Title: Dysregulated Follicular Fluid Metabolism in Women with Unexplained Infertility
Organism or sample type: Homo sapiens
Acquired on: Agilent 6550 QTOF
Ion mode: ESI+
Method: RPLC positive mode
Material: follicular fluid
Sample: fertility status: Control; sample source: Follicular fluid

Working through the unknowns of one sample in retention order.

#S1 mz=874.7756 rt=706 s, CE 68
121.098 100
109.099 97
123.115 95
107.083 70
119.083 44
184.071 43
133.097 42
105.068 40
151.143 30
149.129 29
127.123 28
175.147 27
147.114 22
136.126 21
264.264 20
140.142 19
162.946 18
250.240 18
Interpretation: Small ions: 140.142 C9H18N+, 127.123 C7H15N2+, 123.115 C9H15+, 105.068 C8H9+.

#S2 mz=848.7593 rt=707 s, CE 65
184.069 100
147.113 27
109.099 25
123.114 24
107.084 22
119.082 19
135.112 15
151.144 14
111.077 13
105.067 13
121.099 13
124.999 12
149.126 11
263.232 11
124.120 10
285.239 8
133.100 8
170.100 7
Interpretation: Tentative composition C53H102NO6+. A better scan would help confirm this. Much of the strong signal is not assigned to this ion.

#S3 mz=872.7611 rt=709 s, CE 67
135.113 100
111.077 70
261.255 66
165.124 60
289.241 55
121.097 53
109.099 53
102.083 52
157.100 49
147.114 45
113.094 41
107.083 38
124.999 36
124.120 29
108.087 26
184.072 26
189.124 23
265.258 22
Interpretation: Tentative composition C55H102NO6+. Much of the strong signal is not assigned to this ion.

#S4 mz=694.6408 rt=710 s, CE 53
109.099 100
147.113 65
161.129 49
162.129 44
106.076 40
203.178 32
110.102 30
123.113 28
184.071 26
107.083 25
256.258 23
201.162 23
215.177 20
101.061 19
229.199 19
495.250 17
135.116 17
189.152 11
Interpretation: Tentative composition C47H84NO2+. A better scan would help confirm this.

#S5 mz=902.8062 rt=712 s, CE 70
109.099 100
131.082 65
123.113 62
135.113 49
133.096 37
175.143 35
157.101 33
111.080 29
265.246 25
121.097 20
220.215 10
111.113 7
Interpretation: Tentative composition C57H108NO6+.

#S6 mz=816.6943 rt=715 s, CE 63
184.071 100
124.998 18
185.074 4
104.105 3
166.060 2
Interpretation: Tentative composition C46H95N3O6P+. Another ion of the same compound would help confirm this.

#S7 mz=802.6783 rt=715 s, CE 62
184.071 100 C7H10N3O3+
124.998 21 C4HN2O3+
185.073 4
104.105 3
126.002 1
Interpretation: A weak lead: SM 40:2;O2, C45H89N2O6P, [M+NH4]+. Another ion of the same compound would help confirm this.

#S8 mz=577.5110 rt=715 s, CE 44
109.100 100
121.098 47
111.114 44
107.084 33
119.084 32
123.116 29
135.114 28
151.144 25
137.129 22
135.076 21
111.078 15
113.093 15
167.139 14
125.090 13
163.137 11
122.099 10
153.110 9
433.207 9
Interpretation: Tentative composition C37H69O4+. A better scan would help confirm this. Much of the strong signal is not assigned to this ion.

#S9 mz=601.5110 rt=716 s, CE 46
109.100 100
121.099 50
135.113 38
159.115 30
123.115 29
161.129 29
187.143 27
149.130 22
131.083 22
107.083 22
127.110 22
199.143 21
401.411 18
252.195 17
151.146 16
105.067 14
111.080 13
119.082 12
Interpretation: Tentative composition C39H69O4+. A better scan would help confirm this. Much of the strong signal is not assigned to this ion.

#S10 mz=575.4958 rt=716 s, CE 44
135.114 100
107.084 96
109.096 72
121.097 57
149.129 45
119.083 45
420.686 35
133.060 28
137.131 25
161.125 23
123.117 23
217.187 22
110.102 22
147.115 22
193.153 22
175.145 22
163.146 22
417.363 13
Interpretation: Tentative composition C37H67O4+. A better scan would help confirm this. Much of the strong signal is not assigned to this ion.

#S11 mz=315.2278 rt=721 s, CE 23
109.063 100 C7H9O+
123.078 8
315.227 8 precursor
297.215 7
109.099 7 C8H13+
107.083 5
147.116 5 C11H15+
133.097 4
239.178 4 C18H23+ (loss of C3H8O2)
245.186 4
110.067 4
145.097 3
161.129 3
177.128 3
121.097 3
149.095 3
150.062 3
197.129 3
Interpretation: Tentatively progesterone, CC(=O)C1CCC2C3CCC4=CC(=O)CCC4(C)C3CCC12C or a related isomer (C21H30O2, [M+H]+). Likely class: Steroids and steroid derivatives. A better scan would help confirm this.
Candidates for C21H30O2 [M+H]+, with the chance of each: 0.47 progesterone, CC(=O)C1CCC2C3CCC4=CC(=O)CCC4(C)C3CCC12C; 0.14 CC(=O)C1CCC2C1CCC1(C)C2CCC2=CC(=O)CCC21C; 0.09 C=C1CCC(O)CC1=CC=C1CCCC2(C)C(C(C)=O)CCC12; 0.05 CC(C)C12CCC3C(CCC4=CC(=O)CCC43C)C1CCC2=O; 0.03 CC(=O)C1CCC2C3CCC4=CCC(=O)CC4(C)C3CCC12C; 0.22 something else

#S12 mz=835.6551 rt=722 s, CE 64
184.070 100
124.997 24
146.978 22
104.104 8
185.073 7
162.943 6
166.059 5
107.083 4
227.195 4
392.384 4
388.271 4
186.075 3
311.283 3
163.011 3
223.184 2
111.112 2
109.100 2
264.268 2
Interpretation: Composition C47H93N2NaO6P+; not identified further. Another ion of the same compound would help confirm this.

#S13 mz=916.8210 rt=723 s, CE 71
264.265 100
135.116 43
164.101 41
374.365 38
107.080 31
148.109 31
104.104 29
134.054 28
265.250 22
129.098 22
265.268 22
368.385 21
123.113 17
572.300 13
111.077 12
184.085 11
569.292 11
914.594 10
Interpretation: Small ions: 135.116 C10H15+, 107.080 C3H11N2O2+.

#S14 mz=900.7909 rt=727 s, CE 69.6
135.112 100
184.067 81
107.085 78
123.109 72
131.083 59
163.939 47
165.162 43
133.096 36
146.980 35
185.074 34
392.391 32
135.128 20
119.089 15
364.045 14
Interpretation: Composition C57H106NO6+; not identified further. A better scan would help confirm this. Much of the strong signal is not assigned to this ion.

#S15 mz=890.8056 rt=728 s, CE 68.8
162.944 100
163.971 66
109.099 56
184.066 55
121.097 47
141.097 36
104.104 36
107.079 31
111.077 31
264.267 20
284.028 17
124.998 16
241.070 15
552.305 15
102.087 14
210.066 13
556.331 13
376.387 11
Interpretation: Tentative composition C56H108NO6+. A better scan would help confirm this. Much of the strong signal is not assigned to this ion.
